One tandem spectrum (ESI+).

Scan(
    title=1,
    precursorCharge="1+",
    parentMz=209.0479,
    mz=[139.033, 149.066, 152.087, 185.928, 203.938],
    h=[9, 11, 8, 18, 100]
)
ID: Reads as inorganic or metal-containing ion. A better scan would help confirm this. Retention time: 563 s.

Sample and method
Organisms in the study include: Botrytis cinerea, Bacillus subtilis
Instrument: Q Exactive HF
Study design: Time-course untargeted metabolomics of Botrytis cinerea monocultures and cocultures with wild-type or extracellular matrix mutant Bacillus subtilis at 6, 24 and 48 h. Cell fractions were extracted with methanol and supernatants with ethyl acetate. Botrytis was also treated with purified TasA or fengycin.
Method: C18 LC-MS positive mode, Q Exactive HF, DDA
Title: Botrytis-Bacillus - Interaction
Tags: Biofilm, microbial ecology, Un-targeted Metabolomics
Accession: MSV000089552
